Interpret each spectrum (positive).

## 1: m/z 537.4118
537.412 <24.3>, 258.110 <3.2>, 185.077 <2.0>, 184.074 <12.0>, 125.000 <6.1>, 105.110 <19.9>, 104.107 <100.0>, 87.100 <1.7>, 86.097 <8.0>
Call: Probably LPC O-20:1, C28H58NO6P, as [M+H]+. The selected precursor is its M+1 isotope peak. Confidence 0.73.

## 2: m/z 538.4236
538.432 <15.7>, 520.376 <3.7>, 184.074 <45.5> "C5H15NO4P+", 125.000 <5.8> "C2H6O4P+", 104.107 <100.0> "C5H14NO+", 86.097 <11.8> "C5H12N+"
Call: Ion C28H61NO6P+, likely [M+H]+ of C28H60NO6P; structure open. Likely class: Glycerophospholipids. Confidence 0.87.

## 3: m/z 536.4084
536.408 <20.7> "C28H59NO6P+ precursor", 258.110 <3.3>, 184.074 <13.4> "C5H15NO4P+", 125.000 <6.3> "C2H6O4P+", 104.107 <100.0> "C5H14NO+", 86.097 <9.6> "C5H12N+"
Call: Probably LPC O-20:1, C28H58NO6P, as [M+H]+. Confidence 0.87.

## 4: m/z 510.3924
510.393 <23.4> "C26H57NO6P+ precursor", 449.305 <1.8>, 369.336 <39.2> "C23H45O3+", 338.341 <4.1>, 318.070 <1.1>, 255.232 <3.1>, 184.074 <13.4> "C5H15NO4P+", 155.011 <1.8>, 125.000 <5.7> "C2H6O4P+", 123.117 <1.2>, 109.101 <2.1>, 104.107 <100.0> "C5H14NO+", 98.984 <1.1>, 97.101 <1.3>, 95.086 <1.9>, 86.096 <8.2> "C5H12N+", 85.101 <2.6>, 81.070 <1.3>
Call: Ion C26H57NO6P+, likely [M+H]+ of C26H56NO6P; structure open. Likely class: Glycerophospholipids. Confidence 0.93.

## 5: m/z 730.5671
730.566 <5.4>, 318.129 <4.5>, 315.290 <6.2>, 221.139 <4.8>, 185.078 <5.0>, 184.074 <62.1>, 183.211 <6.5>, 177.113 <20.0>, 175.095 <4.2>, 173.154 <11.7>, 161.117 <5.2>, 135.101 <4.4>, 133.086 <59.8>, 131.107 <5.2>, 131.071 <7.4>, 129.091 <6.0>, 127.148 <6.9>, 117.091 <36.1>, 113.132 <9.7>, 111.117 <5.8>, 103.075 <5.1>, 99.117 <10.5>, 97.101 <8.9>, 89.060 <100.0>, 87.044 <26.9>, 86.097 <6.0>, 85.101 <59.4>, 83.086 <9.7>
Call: Low-mass fragments fit 173.154 C10H21O2+, 133.086 C6H13O3+, 131.107 C7H15O2+, 131.071 C6H11O3+, 129.091 C7H13O2+, 127.148 C9H19+, 117.091 C6H13O2+, 113.132 C8H17+, 111.117 C8H15+, 103.075 C5H11O2+, 99.117 C7H15+, 97.101 C7H13+, 89.060 C4H9O2+, 87.044 C4H7O2+, 86.097 C5H12N+, 85.101 C6H13+, 83.086 C6H11+. Possible markers: 133.086 (polyethylene glycol unit), 89.060 (polyethylene glycol unit). No formula scored well. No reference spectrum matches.

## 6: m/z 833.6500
833.655 <12.5> "C47H91N2NaO6P+ precursor", 774.578 <36.2> "C44H82NNaO6P+ (loss of C3H9N)", 650.587 <54.5>, 632.962 <2.3>, 610.589 <1.8>, 515.949 <2.3>, 299.123 <1.6>, 232.216 <1.5>, 201.796 <1.5>, 185.077 <10.8>, 184.074 <100.0>, 173.003 <1.4>, 146.982 <28.1> "C2H5NaO4P+", 125.000 <9.2>, 117.091 <2.1>, 104.107 <3.3>, 91.889 <1.8>, 89.060 <2.5>, 87.100 <1.9>, 87.044 <1.7>, 86.097 <47.5> "C5H12N+", 85.101 <2.9>
Call: Best ion formula, uncertain: C47H91N2NaO6P+. Confidence 0.67.

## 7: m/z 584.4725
584.481 <2.7> "C30H66NO9+ precursor", 567.449 <2.9>, 525.332 <9.7>, 311.295 <4.0> "C20H39O2+", 301.274 <6.4> "C18H37O3+", 283.176 <3.6>, 257.248 <16.5> "C16H33O2+", 221.138 <4.0> "C10H21O5+", 213.221 <5.7> "C14H29O+", 199.132 <2.8>, 183.210 <3.2>, 177.112 <13.6> "C8H17O4+", 175.097 <2.3>, 161.117 <5.0> "C8H17O3+", 133.086 <24.5> "C6H13O3+", 131.107 <6.3> "C7H15O2+", 117.091 <15.5> "C6H13O2+", 113.133 <3.3>, 111.117 <6.8> "C8H15+", 109.102 <2.0>, 104.107 <13.4>, 99.117 <6.2> "C7H15+", 97.101 <10.0> "C7H13+", 89.060 <100.0> "C4H9O2+", 87.080 <1.9>, 87.044 <9.8> "C4H7O2+", 85.101 <39.7> "C6H13+", 83.085 <3.2>
Call: [M+NH4]+ of C30H62O9; a weak lead is CCCCCCCCOCCOCCOCCOCCOCCOCCOCCOCCOCCCCCC or something close to it. Likely class: Organooxygen compounds. Confidence 0.52.

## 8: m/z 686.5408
419.203 <2.7>, 315.289 <5.3>, 283.176 <3.7>, 271.262 <4.3>, 246.129 <2.8>, 221.138 <6.9> "C10H21O5+", 184.073 <2.9>, 183.211 <10.9> "C13H27+", 177.112 <22.7> "C8H17O4+", 175.097 <4.5> "C8H15O4+", 161.117 <7.8> "C8H17O3+", 133.086 <64.1> "C6H13O3+", 131.107 <5.1> "C7H15O2+", 131.070 <7.6> "C6H11O3+", 129.091 <6.2> "C7H13O2+", 127.148 <4.6> "C9H19+", 125.133 <4.5> "C9H17+", 117.091 <29.8> "C6H13O2+", 113.133 <7.3> "C8H17+", 111.117 <7.4> "C8H15+", 104.107 <2.7>, 99.117 <8.1> "C7H15+", 97.101 <6.3> "C7H13+", 89.060 <100.0> "C4H9O2+", 87.081 <3.5>, 87.044 <28.1> "C4H7O2+", 85.101 <74.3> "C6H13+", 83.085 <6.0> "C6H11+"
Call: [M+NH4]+ of C35H72O11; a weak lead is CCCCCCCCCCCCCCCOCCOCCOCCOCCOCCOCCOCCOCCOCCOCCO or something close to it. Likely class: Organooxygen compounds. Confidence 0.52.

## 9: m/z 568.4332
568.433 <22.3> "C29H63NO7P+ precursor", 184.074 <14.3> "C5H15NO4P+", 125.000 <5.8> "C2H6O4P+", 104.107 <100.0> "C5H14NO+", 86.096 <10.5> "C5H12N+"
Call: Best ion formula, uncertain: C29H63NO7P+. Likely class: Glycerophospholipids. Confidence 0.88.

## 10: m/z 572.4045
572.405 <26.1> "C29H60NNaO6P+ precursor", 513.332 <88.1> "C26H51NaO6P+ (loss of C3H9N)", 469.304 <1.4>, 146.982 <7.2> "C2H5NaO4P+", 104.107 <100.0> "C5H14NO+", 86.097 <20.4> "C5H12N+"
Call: A weak lead: LPC O-21:1, C29H60NO6P, [M+Na]+. Confidence 0.74.

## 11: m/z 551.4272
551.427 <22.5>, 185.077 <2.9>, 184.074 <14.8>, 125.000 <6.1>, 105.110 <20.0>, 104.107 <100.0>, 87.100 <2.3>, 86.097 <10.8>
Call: Probably LPC O-21:1, C29H60NO6P, as [M+H]+. The selected precursor is its M+1 isotope peak. Confidence 0.74.

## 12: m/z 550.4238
550.424 <17.7> "C29H61NO6P+ precursor", 184.074 <12.9> "C5H15NO4P+", 125.000 <5.9> "C2H6O4P+", 104.107 <100.0> "C5H14NO+", 86.097 <9.8> "C5H12N+"
Call: Probably LPC O-21:1, C29H60NO6P, as [M+H]+. Confidence 0.81.

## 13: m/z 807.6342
807.638 <20.7> "C45H89N2NaO6P+ precursor", 748.562 <47.7> "C42H80NNaO6P+ (loss of C3H9N)", 624.570 <66.1> "C40H75NNaO2+", 584.576 <2.3>, 321.180 <1.0>, 318.155 <1.1>, 318.124 <1.4>, 262.252 <1.6>, 243.083 <1.1>, 185.077 <12.3>, 184.074 <100.0>, 146.982 <32.4> "C2H5NaO4P+", 125.000 <5.8>, 104.107 <2.2>, 87.099 <1.2>, 86.096 <50.0> "C5H12N+", 81.070 <1.4>
Call: Best ion formula, uncertain: C45H89N2NaO6P+. Confidence 0.77.

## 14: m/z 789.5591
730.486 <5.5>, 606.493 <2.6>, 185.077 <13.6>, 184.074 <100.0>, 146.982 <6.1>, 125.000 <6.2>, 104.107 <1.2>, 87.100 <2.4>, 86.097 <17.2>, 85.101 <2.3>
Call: Best ion formula, uncertain: C44H80NNaO7P+. The selected precursor is its M+1 isotope peak. Confidence 0.72.

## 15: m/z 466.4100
449.383 <23.6> "C25H53O6+ (loss of NH3)", 373.329 <3.4>, 318.098 <3.9>, 318.066 <4.3>, 315.289 <25.1>, 267.180 <11.0> "C12H27O6+", 239.148 <4.8>, 193.143 <4.3> "C9H21O4+", 191.128 <20.5> "C9H19O4+", 183.211 <11.9> "C13H27+", 175.133 <5.8> "C9H19O3+", 151.097 <9.2> "C6H15O4+", 133.086 <79.1>, 131.070 <3.5>, 127.148 <9.0> "C9H19+", 125.133 <4.1> "C9H17+", 117.091 <11.2> "C6H13O2+", 113.133 <14.4> "C8H17+", 111.117 <9.1> "C8H15+", 103.076 <5.4> "C5H11O2+", 103.039 <5.7> "C4H7O3+", 99.117 <18.8> "C7H15+", 97.101 <8.5> "C7H13+", 89.060 <73.0>, 87.080 <8.0> "C5H11O+", 87.044 <17.6> "C4H7O2+", 85.101 <100.0> "C6H13+", 83.086 <8.8> "C6H11+"
Call: Ion C25H56NO6+, likely [M+NH4]+ of C25H52O6; structure open. Likely class: Organooxygen compounds. Confidence 0.99.
Structure candidates for C25H52O6 [M+NH4]+, most likely first: CCCCCCCCCCCCCOCC(C)OCC(C)OCCOCCOCCO (10%); something else (90%)

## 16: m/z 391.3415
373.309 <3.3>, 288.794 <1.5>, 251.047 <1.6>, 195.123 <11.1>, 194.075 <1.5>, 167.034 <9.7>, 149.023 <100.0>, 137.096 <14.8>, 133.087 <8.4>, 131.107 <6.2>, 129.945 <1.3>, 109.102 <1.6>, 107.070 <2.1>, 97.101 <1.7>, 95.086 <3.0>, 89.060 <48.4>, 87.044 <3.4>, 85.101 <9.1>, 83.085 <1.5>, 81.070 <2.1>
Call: The ion is C22H47O5+.

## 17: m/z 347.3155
211.935 <4.7>, 165.127 <41.2> "C11H17O+", 151.097 <44.8> "C6H15O4+", 133.086 <9.5>, 111.117 <5.5> "C8H15+", 103.075 <21.9> "C5H11O2+", 99.117 <5.2> "C7H15+", 97.101 <15.2> "C7H13+", 89.060 <100.0>, 87.081 <21.7> "C5H11O+", 85.101 <62.4> "C6H13+", 83.086 <7.8> "C6H11+", 81.070 <5.2> "C6H9+"
Call: Ion C20H43O4+, likely [M+H]+ of C20H42O4; structure open. Likely class: Organooxygen compounds. Confidence 0.96.
Structure candidates for C20H42O4 [M+H]+, most likely first: 2-[2-(2-tetradecoxyethoxy)ethoxy]ethanol, CCCCCCCCCCCCCCOCCOCCOCCO (16%); CCCCCCCCCCCCOCCOCC(C)OCC(C)O (in silico) (5%); something else (79%)

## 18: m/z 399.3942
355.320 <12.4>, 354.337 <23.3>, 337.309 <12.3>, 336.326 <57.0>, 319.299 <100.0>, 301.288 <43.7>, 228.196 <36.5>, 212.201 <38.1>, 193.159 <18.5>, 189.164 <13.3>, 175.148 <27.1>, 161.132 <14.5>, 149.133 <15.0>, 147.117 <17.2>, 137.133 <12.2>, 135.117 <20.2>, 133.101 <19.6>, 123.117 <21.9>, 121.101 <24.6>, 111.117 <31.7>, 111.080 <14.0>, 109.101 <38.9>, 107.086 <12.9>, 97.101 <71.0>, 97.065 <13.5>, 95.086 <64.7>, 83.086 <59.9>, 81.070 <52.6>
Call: Mass differences fit C2H7N to 354.337. Low-mass fragments fit 161.132 C12H17+, 149.133 C11H17+, 147.117 C11H15+, 137.133 C10H17+, 135.117 C10H15+, 133.101 C10H13+, 123.117 C9H15+, 121.101 C9H13+, 111.117 C8H15+, 111.080 C7H11O+, 109.101 C8H13+, 107.086 C8H11+, 97.101 C7H13+, 97.065 C6H9O+, 95.086 C7H11+, 83.086 C6H11+, 81.070 C6H9+. Tentative formulas, best first: C24H51N2O2+ (86% of fragment height). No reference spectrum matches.

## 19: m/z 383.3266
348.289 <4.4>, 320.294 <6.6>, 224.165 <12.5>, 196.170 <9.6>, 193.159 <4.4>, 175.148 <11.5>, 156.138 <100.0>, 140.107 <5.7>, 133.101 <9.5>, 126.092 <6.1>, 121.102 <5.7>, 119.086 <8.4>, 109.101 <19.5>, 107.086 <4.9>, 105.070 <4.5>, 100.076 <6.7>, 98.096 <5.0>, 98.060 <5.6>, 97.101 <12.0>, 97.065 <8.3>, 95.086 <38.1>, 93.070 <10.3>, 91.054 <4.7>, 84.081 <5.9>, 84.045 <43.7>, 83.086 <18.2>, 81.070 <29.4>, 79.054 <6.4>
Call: Tentative formulas, best first: C22H43N2O3+ (100% of fragment height). Top candidate: [M+H]+ of C22H42N2O3. Under C22H43N2O3+: fragment formulas: 320.294 C21H38NO+, 224.165 C13H22NO2+, 196.170 C12H22NO+, 193.159 C13H21O+, 175.148 C13H19+, 156.138 C9H18NO+, 140.107 C8H14NO+, 133.101 C10H13+, 126.092 C7H12NO+, 121.102 C9H13+, 119.086 C9H11+, 109.101 C8H13+, 107.086 C8H11+, 105.070 C8H9+, 100.076 C5H10NO+, 98.096 C6H12N+, 98.060 C5H8NO+, 97.101 C7H13+, 97.065 C6H9O+, 95.086 C7H11+, 93.070 C7H9+, 91.054 C7H7+, 84.081 C5H10N+, 84.045 C4H6NO+, 83.086 C6H11+, 81.070 C6H9+, 79.054 C6H7+. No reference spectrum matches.

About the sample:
Mass spectrometer: Q Exactive
Study design: Sponge extracts were analyzed by LC-MS in positive mode to look for halogenated metabolites. Samples were run without metal infusion and with post-column infusion of calcium, vanadium and magnesium or of iron, copper and zinc to detect metal adducts.
Preparation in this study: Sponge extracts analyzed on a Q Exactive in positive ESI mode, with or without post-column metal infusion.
Method: positive mode, no metal infusion
Material: sponge extract
Project: 06102022 QE pos-mode
Repository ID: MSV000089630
